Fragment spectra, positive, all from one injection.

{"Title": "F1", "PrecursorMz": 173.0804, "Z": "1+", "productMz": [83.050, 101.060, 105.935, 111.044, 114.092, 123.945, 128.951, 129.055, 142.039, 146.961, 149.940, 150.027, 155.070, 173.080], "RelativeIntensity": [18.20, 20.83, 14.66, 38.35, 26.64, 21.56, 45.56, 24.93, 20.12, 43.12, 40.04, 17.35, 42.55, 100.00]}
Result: Best ion formula, uncertain: C8H13O4+. Possibly formed in the source. Much of the strong signal is not assigned to this ion. Retention 0.8 min.

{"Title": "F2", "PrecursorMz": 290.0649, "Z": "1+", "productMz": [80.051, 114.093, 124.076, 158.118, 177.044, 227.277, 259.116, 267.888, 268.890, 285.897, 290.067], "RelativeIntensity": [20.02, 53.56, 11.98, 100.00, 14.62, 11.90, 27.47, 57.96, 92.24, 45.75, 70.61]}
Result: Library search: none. No formula scored well. Small ions: 80.051 C5H6N+. Retention 1.0 min.

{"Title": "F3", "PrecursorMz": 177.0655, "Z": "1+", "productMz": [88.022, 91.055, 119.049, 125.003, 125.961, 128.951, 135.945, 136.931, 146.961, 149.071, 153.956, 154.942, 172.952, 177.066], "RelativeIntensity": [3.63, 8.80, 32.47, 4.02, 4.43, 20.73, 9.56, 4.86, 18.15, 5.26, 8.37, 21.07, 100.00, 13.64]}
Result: C9H9N2O2+; most likely C9H8N2O2 as [M+H]+. No structure assigned. Much of the strong signal is not assigned to this ion. Retention 1.2 min.

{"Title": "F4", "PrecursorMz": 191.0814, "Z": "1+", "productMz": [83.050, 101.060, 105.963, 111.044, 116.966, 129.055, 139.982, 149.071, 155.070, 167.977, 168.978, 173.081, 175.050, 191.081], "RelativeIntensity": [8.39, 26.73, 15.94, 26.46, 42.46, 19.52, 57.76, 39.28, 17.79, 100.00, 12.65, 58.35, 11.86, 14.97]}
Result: Best ion formula, uncertain: C10H11N2O2+. This ion alone may not settle the call. Much of the strong signal is not assigned to this ion. Retention 1.3 min.

{"Title": "F5", "PrecursorMz": 301.1258, "Z": "1+", "productMz": [89.060, 90.064, 102.093, 110.072, 123.117, 133.088, 136.063, 149.072, 155.072, 177.115, 214.058, 283.179, 284.185, 301.126], "RelativeIntensity": [21.51, 2.36, 9.09, 2.89, 1.92, 11.91, 2.43, 1.82, 2.04, 1.94, 15.00, 6.73, 2.71, 100.00], "assignment": ["", "", "C5H12NO+", "C5H8N3+", "C9H15+", "", "", "C8H9N2O+", "", "", "C9H9N3NaO2+ (C4H9NO lost)", "", "", "C13H18N4NaO3+ precursor"]}
Result: C13H18N4NaO3+; most likely C13H18N4O3 as [M+Na]+. No structure assigned. This ion alone may not settle the call. (p = 0.80). Retention 1.2 min.

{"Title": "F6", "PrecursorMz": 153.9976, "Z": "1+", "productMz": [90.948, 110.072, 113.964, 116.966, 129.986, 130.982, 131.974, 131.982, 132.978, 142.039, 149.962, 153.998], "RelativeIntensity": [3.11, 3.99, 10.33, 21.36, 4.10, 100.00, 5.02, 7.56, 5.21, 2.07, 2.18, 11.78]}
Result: Likely inorganic or metal-containing ion. (p = 0.80). Retention 0.9 min.

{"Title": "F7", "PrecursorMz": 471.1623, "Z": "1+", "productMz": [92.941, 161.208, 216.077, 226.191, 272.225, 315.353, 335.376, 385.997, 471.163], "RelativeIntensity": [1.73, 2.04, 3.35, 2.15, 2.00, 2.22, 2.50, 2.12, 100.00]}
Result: Ion formula C20H32KO10+; adduct and structure open. This ion alone may not settle the call. Retention 1.3 min.

{"Title": "F8", "PrecursorMz": 279.1440, "Z": "1+", "productMz": [88.076, 89.061, 107.072, 128.072, 149.024, 173.083, 192.077, 193.100, 200.921, 218.932, 219.076, 228.917, 237.090, 256.912], "RelativeIntensity": [100.00, 8.03, 7.86, 6.85, 11.60, 7.90, 26.95, 11.19, 6.68, 6.23, 28.93, 6.27, 7.07, 5.69], "assignment": ["C4H10NO+", "", "C4H11O3+", "C6H10NO2+", "C8H5O3+", "", "C9H10N3O2+ (C4H9NO lost)", "C10H13N2O2+ (C3H6N2O lost)", "", "", "C11H11N2O3+ (C2H8N2 lost)", "", "", ""]}
Result: C13H19N4O3+; most likely C13H18N4O3 as [M+H]+. No structure assigned. (p = 0.88). Retention 1.1 min.

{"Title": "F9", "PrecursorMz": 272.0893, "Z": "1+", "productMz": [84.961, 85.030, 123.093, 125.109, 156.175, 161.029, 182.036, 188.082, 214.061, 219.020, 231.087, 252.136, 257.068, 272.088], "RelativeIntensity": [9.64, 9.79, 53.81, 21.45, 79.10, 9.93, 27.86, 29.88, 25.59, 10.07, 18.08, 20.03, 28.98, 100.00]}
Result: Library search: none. No formula scored well. Small ions: 85.030 C4H5O2+. Retention 1.1 min.

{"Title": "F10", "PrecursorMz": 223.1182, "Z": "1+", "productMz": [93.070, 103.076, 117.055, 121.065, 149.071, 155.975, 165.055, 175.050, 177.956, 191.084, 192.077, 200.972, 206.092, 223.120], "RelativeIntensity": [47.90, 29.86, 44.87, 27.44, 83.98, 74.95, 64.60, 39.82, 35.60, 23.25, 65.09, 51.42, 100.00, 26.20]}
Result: Ion formula C9H19O6+; adduct and structure open. A better scan would help confirm this. Much of the strong signal is not assigned to this ion. Retention 1.2 min.

{"Title": "F11", "PrecursorMz": 271.1551, "Z": "1+", "productMz": [106.066, 108.068, 123.092, 124.095, 149.071, 156.175, 182.036, 191.041], "RelativeIntensity": [4.95, 5.25, 100.00, 8.07, 5.32, 13.18, 2.04, 2.02], "assignment": ["C7H8N+", "", "C7H11N2+", "", "C8H9N2O+", "", "", ""]}
Result: Best ion formula, uncertain: C15H19N4O+. (p = 0.70). Retention 0.9 min.
Chance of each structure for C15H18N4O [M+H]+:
- 1,3-bis(5-amino-2-methylphenyl)urea, Cc1ccc(N)cc1NC(=O)Nc1cc(N)ccc1C 0.45
- 1,3-bis(3-amino-4-methylphenyl)urea, Cc1ccc(NC(=O)Nc2ccc(C)c(N)c2)cc1N 0.05
- 1,3-bis(3-amino-2-methylphenyl)urea, Cc1c(N)cccc1NC(=O)Nc1cccc(N)c1C 0.03
- other 0.47

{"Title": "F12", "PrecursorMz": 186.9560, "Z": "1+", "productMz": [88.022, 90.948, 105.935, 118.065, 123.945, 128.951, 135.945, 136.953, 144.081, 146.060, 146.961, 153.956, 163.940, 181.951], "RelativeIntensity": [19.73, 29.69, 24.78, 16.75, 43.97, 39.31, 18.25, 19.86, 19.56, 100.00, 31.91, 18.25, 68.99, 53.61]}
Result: Likely inorganic or metal-containing ion. (p = 0.80). Retention 1.0 min.

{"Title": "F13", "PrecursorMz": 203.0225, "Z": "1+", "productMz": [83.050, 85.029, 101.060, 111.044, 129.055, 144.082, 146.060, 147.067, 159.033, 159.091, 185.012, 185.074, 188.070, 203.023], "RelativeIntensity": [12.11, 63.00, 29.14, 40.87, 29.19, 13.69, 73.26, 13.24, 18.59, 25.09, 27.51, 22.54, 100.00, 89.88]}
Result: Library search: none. No formula scored well. Precursor loses H2O to 185.012, CO2 to 159.033. Small ions: 85.029 C4H5O2+. Retention 0.9 min.

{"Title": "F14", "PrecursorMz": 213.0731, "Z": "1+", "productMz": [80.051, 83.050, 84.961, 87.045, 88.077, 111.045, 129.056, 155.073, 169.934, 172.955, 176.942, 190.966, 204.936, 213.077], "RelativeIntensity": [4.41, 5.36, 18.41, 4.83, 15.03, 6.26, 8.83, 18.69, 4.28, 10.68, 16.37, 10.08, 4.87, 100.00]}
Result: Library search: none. No formula scored well. Small ions: 87.045 C4H7O2+. Retention 1.1 min.

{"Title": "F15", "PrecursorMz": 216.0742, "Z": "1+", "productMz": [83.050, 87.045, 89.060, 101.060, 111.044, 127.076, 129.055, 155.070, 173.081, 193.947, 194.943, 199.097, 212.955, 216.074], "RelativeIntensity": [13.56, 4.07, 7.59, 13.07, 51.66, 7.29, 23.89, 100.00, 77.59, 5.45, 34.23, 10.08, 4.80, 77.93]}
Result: Ion formula C9H11N3NaO2+; adduct and structure open. This ion alone may not settle the call. Retention 1.1 min.

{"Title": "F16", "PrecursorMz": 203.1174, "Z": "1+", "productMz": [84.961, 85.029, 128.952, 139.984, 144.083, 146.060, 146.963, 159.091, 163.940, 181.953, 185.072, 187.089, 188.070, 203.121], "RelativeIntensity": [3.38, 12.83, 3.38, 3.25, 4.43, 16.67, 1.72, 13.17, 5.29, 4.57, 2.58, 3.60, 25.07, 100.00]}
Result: Ion formula C12H15N2O+; adduct and structure open. A better scan would help confirm this. Retention 1.2 min.

{"Title": "F17", "PrecursorMz": 255.1339, "Z": "1+", "productMz": [89.060, 107.071, 110.073, 121.076, 136.076, 149.071, 150.075, 167.082, 193.097, 194.101, 213.923], "RelativeIntensity": [19.41, 17.43, 2.58, 5.35, 4.10, 100.00, 9.76, 3.86, 36.18, 5.20, 5.38], "assignment": ["C4H9O2+", "C4H11O3+", "", "C7H9N2+", "C8H10NO+", "C8H9N2O+", "", "", "C10H13N2O2+ (C2H6O2 lost)", "", ""]}
Result: [M+H]+ of C12H18N2O4; a weak lead is Cc1ccc(NC(=O)OCCOCCO)cc1N or something close to it. Likely class: Benzene and substituted derivatives. (p = 0.51). Retention 1.3 min.
Chance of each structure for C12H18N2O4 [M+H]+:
- Cc1ccc(NC(=O)OCCOCCO)cc1N 0.39
- Cc1ccc(N)cc1NC(=O)OCCOCCO 0.21
- Cc1c(N)cccc1NC(=O)OCCOCCO 0.15
- other 0.25

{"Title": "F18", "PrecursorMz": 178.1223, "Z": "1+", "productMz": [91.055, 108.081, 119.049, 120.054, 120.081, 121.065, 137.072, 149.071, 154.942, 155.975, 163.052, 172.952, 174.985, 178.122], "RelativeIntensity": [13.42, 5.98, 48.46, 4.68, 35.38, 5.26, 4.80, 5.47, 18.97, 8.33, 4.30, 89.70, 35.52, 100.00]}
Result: Ion formula C11H16NO+; adduct and structure open. Retention 1.3 min.

{"Title": "F19", "PrecursorMz": 239.1493, "Z": "1+", "productMz": [89.060, 130.982, 133.086, 171.922, 173.012, 192.077, 194.946, 197.029, 203.911, 215.915, 217.003, 217.961, 233.926, 239.152], "RelativeIntensity": [100.00, 11.33, 44.73, 13.53, 7.97, 8.91, 8.35, 42.72, 9.88, 13.96, 7.38, 8.05, 13.27, 7.15], "assignment": ["C4H9O2+", "", "", "", "", "", "", "", "", "", "", "", "", "C10H23O6+ precursor"]}
Result: C10H23O6+; most likely C10H22O6 as [M+H]+. No structure assigned. (p = 0.81). Retention 0.9 min.
Chance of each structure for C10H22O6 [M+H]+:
- pentaethylene glycol, OCCOCCOCCOCCOCCO 0.43
- other 0.57

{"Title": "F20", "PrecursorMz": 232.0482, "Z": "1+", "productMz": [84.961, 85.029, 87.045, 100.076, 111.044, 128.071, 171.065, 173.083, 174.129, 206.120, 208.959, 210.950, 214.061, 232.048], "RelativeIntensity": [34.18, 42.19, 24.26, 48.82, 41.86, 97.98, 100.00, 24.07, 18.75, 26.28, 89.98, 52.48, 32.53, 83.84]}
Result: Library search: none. No formula scored well. Small ions: 87.045 C4H7O2+, 85.029 C4H5O2+. Retention 1.0 min.

{"Title": "F21", "PrecursorMz": 256.1156, "Z": "1+", "productMz": [89.060, 104.107, 110.072, 123.117, 124.070, 133.086, 136.076, 138.066, 140.068, 151.086, 165.056, 182.084, 239.149, 256.115], "RelativeIntensity": [23.71, 19.43, 15.87, 12.89, 6.22, 17.61, 23.50, 8.00, 9.01, 8.33, 5.05, 5.15, 15.34, 100.00], "assignment": ["C4H9O2+", "C5H14NO+", "", "C9H15+", "", "", "C8H10NO+", "", "C5H11NNaO2+", "", "C9H9O3+ (CH10NNaO2 lost)", "", "", "C10H19NNaO5+ precursor"]}
Result: C10H19NNaO5+; most likely C10H19NO5 as [M+Na]+. No structure assigned. A better scan would help confirm this. (p = 0.78). Retention 0.9 min.

{"Title": "F22", "PrecursorMz": 283.1750, "Z": "1+", "productMz": [89.060, 90.064, 107.072, 133.086, 134.091, 152.059, 153.972, 171.984, 173.997, 177.112, 189.993, 192.010, 262.013, 283.176], "RelativeIntensity": [100.00, 4.73, 4.12, 48.12, 5.39, 5.94, 3.72, 3.82, 26.49, 8.47, 15.20, 4.23, 29.91, 9.37], "assignment": ["C4H9O2+", "", "C4H11O3+", "", "", "", "", "", "", "C8H17O4+", "", "", "", "C12H27O7+ precursor"]}
Result: Tentatively Hexaethylene glycol, OCCOCCOCCOCCOCCOCCO (C12H26O7, [M+H]+). Likely class: Organooxygen compounds. (p = 0.69). Retention 1.3 min.
Chance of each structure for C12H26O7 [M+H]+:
- Hexaethylene glycol, OCCOCCOCCOCCOCCOCCO 0.69
- other 0.31

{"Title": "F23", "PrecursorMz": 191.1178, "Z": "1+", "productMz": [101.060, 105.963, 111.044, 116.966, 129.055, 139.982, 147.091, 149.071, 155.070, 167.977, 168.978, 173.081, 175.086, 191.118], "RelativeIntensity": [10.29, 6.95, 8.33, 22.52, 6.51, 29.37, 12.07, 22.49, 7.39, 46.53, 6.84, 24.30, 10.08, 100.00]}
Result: Best ion formula, uncertain: C11H15N2O+. A better scan would help confirm this. Retention 1.1 min.

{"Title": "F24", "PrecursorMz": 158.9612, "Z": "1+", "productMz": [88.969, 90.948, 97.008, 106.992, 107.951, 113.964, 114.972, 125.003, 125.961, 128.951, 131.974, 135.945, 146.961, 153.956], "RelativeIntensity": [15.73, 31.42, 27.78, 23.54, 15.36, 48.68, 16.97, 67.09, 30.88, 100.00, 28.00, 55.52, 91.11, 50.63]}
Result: Likely inorganic or metal-containing ion. (p = 0.80). Retention 0.9 min.

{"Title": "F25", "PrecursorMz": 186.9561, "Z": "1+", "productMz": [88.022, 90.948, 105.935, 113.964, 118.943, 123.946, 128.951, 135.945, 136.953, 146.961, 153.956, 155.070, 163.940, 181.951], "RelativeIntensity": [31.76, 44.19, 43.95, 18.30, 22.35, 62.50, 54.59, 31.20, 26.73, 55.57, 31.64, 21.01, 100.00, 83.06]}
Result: Likely inorganic or metal-containing ion. (p = 0.80). Retention 1.4 min.

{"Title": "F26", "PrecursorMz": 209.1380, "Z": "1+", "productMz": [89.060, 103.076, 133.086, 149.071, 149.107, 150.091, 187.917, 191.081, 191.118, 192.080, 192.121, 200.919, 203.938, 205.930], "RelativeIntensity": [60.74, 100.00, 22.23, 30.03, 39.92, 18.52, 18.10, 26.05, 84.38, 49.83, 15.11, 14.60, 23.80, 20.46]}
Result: Likely COCCOCCOCCOCCO (C9H20O5, [M+H]+). Much of the strong signal is not assigned to this ion. Retention 1.1 min.

{"Title": "F27", "PrecursorMz": 433.2066, "Z": "1+", "productMz": [83.050, 111.044, 113.060, 127.075, 129.055, 155.070, 156.073, 173.081, 174.084, 199.096, 217.107, 261.133, 389.180, 433.207], "RelativeIntensity": [6.57, 14.77, 2.12, 4.84, 4.94, 100.00, 10.33, 21.33, 2.24, 2.06, 16.00, 2.24, 9.12, 37.65], "assignment": ["C5H7O+", "C6H7O2+", "", "C7H11O2+", "C6H9O3+", "", "", "", "", "", "C10H17O5+", "", "C18H29O9+ (C2H4O lost)", "C20H33O10+ precursor"]}
Result: Tentatively 1,4,7,14,17,20-hexaoxacyclohexacosane-8,13,21,26-tetrone, O=C1CCCCC(=O)OCCOCCOC(=O)CCCCC(=O)OCCOCCO1 (C20H32O10, [M+H]+). Likely class: Carboxylic acids and derivatives. (p = 0.67). Retention 1.1 min.
Chance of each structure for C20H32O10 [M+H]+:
- 1,4,7,14,17,20-hexaoxacyclohexacosane-8,13,21,26-tetrone, O=C1CCCCC(=O)OCCOCCOC(=O)CCCCC(=O)OCCOCCO1 0.67
- other 0.33

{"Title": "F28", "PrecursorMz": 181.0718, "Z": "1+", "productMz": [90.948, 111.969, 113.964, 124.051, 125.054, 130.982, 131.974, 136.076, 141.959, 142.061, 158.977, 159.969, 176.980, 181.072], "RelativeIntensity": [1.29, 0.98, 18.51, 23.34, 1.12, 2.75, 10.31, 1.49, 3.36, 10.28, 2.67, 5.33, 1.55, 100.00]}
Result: Likely Theophylline, Cn1c(=O)c2[nH]cnc2n(C)c1=O (C7H8N4O2, [M+H]+). Retention 1.0 min.

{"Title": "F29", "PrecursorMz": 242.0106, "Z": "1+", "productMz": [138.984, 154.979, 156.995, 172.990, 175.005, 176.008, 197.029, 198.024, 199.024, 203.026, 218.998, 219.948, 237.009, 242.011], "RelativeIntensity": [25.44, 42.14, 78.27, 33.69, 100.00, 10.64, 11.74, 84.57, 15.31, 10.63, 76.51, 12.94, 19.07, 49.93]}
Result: Probably not a sample metabolite as such: iron adduct ion, FeC8H12NO4+. (p = 0.91). Retention 0.8 min.

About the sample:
Organism or sample type: Homo sapiens
Instrument: Q Exactive
Study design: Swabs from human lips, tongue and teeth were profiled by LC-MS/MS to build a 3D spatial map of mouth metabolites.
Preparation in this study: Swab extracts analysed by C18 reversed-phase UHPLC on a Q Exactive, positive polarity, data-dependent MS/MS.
Method: C18 RP-UHPLC, Q Exactive, positive mode
Material: mouth swab
Dataset: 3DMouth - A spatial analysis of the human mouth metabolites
